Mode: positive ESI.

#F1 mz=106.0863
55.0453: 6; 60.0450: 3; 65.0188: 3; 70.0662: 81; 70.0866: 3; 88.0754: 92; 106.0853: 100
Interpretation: Neutral losses: H2O to 88.0754, 2 H2O to 70.0662. Low-mass fragments fit 88.0754 C4H10NO+. Retention time: 0.4 min.

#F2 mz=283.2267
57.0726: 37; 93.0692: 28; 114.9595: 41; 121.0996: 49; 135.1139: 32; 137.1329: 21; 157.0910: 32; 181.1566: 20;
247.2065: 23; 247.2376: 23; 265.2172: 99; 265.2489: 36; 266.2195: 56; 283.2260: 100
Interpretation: Assigned ions: 265.2172 C17H29O2+, 247.2065 C17H27O+, 137.1329 C10H17+, 93.0692 C7H9+. The ion is C17H31O3+. Retention time: 1.0 min.

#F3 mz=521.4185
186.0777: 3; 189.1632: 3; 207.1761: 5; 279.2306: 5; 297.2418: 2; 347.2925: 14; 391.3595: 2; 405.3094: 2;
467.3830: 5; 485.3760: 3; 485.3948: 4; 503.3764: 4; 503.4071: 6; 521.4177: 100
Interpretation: Neutral losses: H2O to 503.4071, 2 H2O to 485.3948, 3 H2O to 467.3830. Peaks explained: 503.4071 C32H55O4+, 485.3948 C32H53O3+, 347.2925 C23H39O2+, 279.2306 C18H31O2+. Best ion formula, uncertain: C32H57O5+. Retention time: 1.0 min.
Possible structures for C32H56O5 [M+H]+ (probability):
  CCCCCCCCOC(=O)CCC(C)C1CCC2C3C(O)CC4CC(O)CCC4(C)C3CC(O)C12C: 34%
  CC(C)CCCCCOC(=O)CCC(C)C1CCC2C3C(O)CC4CC(O)CCC4(C)C3CC(O)C12C: 8%
  something else: 58%

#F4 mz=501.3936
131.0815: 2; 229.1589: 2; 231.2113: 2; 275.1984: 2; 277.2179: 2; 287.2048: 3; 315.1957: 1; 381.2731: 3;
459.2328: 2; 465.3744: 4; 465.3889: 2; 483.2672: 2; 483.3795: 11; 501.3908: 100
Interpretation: Neutral losses: H2O to 483.3795. Assigned ions: 483.3795 C32H51O3+, 465.3744 C32H49O2+. Best ion formula, uncertain: C32H53O4+. Retention time: 1.1 min.

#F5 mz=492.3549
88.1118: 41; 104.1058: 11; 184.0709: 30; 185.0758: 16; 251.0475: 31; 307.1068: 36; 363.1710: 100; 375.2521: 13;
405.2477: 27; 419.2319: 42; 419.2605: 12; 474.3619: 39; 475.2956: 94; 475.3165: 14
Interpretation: Low-mass fragments fit 104.1058 C5H14NO+, 88.1118 C5H14N+. Retention time: 1.3 min.

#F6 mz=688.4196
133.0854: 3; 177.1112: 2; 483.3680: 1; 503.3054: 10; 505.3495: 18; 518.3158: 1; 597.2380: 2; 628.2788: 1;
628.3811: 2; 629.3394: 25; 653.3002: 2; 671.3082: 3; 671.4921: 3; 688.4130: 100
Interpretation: Main product ions: 629.3394 C30H55NaO10P+, 177.1112 C8H17O4+, 133.0854 C6H13O3+. Tentatively the lipid PC 25:1;O2 (C33H64NO10P, [M+Na]+). Retention time: 1.5 min.

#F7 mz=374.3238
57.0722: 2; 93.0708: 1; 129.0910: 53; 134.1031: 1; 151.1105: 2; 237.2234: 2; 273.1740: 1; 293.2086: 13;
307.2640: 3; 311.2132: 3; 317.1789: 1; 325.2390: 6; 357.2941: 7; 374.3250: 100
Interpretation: Tentative formulas, best first: C21H44NO4+ (42% of fragment height). Retention time: 1.5 min.

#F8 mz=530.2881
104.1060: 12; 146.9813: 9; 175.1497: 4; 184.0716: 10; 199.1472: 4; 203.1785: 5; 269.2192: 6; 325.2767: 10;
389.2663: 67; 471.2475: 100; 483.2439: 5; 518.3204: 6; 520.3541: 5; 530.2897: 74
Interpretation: Neutral losses: C2H8NO4P to 389.2663. Best ion formula, uncertain: C26H45NO8P+. This scan alone may not settle the call. Retention time: 1.5 min.

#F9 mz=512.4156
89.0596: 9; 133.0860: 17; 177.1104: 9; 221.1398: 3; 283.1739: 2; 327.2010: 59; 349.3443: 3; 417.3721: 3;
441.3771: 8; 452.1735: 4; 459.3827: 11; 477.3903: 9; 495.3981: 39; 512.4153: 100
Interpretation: Best ion formula, uncertain: C26H58NO8+. This scan alone may not settle the call. Retention time: 1.7 min.
Possible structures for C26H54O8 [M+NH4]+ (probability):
  Dodecylheptaglycol, CCCCCCCCCCCCOCCOCCOCCOCCOCCOCCOCCO: 23%
  CCCCCCCC(CCCC)OCCOCCOCCOCCOCCOCCOCCO: 3%
  something else: 74%

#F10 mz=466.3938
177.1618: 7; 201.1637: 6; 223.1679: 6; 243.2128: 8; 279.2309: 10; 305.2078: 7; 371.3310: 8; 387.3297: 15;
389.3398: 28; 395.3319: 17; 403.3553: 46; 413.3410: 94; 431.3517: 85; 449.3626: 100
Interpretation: Main product ions: 449.3626 C28H49O4+, 431.3517 C28H47O3+, 413.3410 C28H45O2+. Tentatively the lipid FA 28:4;O2 (C28H48O4, [M+NH4]+). Retention time: 1.8 min.

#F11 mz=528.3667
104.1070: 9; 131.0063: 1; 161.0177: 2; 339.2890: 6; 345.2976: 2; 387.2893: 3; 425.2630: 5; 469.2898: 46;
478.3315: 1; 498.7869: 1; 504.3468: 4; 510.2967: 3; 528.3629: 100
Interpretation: Neutral losses: C3H9N to 469.2898. Low-mass fragments fit 104.1070 C5H14NO+. Retention time: 1.8 min.

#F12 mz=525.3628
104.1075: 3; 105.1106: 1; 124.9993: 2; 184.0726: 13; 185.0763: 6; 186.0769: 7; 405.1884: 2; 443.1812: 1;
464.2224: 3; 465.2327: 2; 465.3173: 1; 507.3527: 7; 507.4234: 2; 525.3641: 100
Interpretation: Neutral losses: H2O to 507.3527. Low-mass fragments fit 104.1075 C5H14NO+. Tentative formulas, best first: C25H54N2O7P+ (56% of fragment height). Retention time: 1.9 min.

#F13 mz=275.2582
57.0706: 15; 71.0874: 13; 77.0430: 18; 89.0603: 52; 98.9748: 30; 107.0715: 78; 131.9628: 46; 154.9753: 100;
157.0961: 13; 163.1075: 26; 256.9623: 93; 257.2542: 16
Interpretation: Best ion formula, uncertain: C16H35O3+. This spectrum alone may not be enough to confirm it. Retention time: 2.0 min.

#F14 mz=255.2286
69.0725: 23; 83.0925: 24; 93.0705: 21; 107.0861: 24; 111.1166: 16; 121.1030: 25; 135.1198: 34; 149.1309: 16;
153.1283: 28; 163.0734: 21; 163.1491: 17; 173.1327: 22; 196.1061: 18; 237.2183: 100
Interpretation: Neutral losses: H2O to 237.2183. Retention time: 2.2 min.

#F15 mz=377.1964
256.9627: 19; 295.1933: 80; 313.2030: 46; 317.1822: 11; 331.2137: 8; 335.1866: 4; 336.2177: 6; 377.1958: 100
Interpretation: Tentative formulas, best first: C22H25N4O2+ (57% of fragment height). Retention time: 2.2 min.

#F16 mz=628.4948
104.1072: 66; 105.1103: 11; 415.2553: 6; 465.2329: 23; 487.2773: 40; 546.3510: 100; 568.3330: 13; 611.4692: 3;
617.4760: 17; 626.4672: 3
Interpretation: Best ion formula, uncertain: C32H70NO10+. Retention time: 2.4 min.

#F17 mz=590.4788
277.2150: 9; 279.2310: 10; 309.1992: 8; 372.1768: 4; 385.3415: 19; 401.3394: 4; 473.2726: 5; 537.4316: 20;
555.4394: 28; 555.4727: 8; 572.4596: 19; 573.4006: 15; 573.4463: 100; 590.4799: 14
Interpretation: Neutral losses: H2O + NH3 to 555.4394. Peaks explained: 573.4463 C36H61O5+, 555.4394 C36H59O4+, 537.4316 C36H57O3+, 401.3394 C27H45O2+, 279.2310 C18H31O2+, 277.2150 C18H29O2+. Best ion formula, uncertain: C36H64NO5+. Retention time: 2.6 min.

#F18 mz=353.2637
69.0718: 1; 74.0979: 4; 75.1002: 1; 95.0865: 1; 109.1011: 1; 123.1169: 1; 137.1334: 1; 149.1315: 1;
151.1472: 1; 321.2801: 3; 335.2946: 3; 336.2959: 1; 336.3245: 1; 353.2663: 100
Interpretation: Low-mass fragments fit 151.1472 C11H19+, 123.1169 C9H15+, 109.1011 C8H13+. Retention time: 2.8 min.

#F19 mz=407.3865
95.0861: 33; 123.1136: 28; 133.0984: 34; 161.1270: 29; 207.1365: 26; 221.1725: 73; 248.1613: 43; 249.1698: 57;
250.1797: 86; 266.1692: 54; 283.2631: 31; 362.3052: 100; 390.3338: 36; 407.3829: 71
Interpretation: Low-mass fragments fit 95.0861 C7H11+. Retention time: 3.0 min.

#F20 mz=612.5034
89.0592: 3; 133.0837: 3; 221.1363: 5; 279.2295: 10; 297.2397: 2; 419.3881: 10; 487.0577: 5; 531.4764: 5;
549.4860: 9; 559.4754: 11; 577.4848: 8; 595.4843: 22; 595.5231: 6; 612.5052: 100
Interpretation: Low-mass fragments fit 89.0592 C4H9O2+. Retention time: 3.4 min.

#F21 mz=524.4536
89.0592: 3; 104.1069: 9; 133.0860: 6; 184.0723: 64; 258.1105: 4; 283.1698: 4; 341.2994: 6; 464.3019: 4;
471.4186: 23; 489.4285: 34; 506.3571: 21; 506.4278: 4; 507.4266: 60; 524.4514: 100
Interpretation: Neutral losses: NH3 to 507.4266. Low-mass fragments fit 104.1069 C5H14NO+, 89.0592 C4H9O2+. Retention time: 3.6 min.

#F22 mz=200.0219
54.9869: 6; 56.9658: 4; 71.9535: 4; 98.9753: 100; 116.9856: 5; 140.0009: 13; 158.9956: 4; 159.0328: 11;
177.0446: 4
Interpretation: Probably not a sample metabolite as such: calcium adduct ion, CaC6H10NO4+. Retention time: 3.7 min.

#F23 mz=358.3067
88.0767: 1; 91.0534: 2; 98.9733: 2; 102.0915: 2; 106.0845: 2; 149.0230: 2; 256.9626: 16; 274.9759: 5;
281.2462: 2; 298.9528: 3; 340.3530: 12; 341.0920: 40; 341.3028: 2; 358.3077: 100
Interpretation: Best ion formula, uncertain: C22H41NNaO+. This ion alone may not settle the call. Retention time: 3.9 min.

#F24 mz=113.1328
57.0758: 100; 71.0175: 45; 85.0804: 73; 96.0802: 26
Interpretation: Best ion formula, uncertain: C8H17+. Retention time: 4.1 min.

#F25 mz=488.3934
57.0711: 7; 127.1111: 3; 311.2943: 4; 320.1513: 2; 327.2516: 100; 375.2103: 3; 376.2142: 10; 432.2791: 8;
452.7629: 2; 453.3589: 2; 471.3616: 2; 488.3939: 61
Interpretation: Tentative formulas, best first: C27H54NO6+ (48% of fragment height). If C27H54NO6+: fragments: 327.2516 C19H35O4+, 311.2943 C20H39O2+. Retention time: 5.0 min.

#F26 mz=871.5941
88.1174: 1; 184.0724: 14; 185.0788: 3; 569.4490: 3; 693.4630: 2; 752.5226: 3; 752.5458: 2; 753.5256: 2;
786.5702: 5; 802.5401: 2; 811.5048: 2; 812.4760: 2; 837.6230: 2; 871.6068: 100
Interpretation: Best ion formula, uncertain: C50H84N2O8P+. This ion alone may not settle the call. Retention time: 5.7 min.

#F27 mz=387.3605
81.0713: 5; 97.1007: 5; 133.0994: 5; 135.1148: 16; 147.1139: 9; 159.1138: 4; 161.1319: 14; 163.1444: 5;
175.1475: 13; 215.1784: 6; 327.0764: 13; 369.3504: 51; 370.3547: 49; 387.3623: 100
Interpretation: Neutral losses: H2O to 369.3504. Low-mass fragments fit 161.1319 C12H17+, 97.1007 C7H13+. Tentative formulas, best first: C25H48NaO+ (70% of fragment height). Retention time: 6.0 min.

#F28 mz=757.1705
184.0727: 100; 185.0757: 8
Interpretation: Tentative formulas, best first: C27H38N2O21P+ (93% of fragment height). Retention time: 6.4 min.

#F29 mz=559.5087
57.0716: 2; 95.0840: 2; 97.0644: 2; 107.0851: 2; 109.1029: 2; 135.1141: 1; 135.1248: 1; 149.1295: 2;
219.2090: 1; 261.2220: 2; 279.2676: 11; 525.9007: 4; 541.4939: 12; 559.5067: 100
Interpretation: Neutral losses: H2O to 541.4939. Fragment formulas: 541.4939 C37H65O2+, 279.2676 C19H35O+, 107.0851 C8H11+. Best ion formula, uncertain: C37H67O3+. Retention time: 6.8 min.
Possible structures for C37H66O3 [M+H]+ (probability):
  Epomusenin A, CCCCCCCCCCCCC=CCCC1OC1CCCCCCCCCCCCCCC1=CC(C)OC1=O: 8%
  CCCCCCCCCCCCCCC=CCCC1OC1CCCCCCCCCCCCC1=CC(C)OC1=O: 6%
  something else: 86%

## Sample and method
Organism or sample type: Homo sapiens
Preparation in this study: Serum lipid extraction.
Clinical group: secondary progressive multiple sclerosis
Method: LC-QTOF positive mode
Material: serum
Data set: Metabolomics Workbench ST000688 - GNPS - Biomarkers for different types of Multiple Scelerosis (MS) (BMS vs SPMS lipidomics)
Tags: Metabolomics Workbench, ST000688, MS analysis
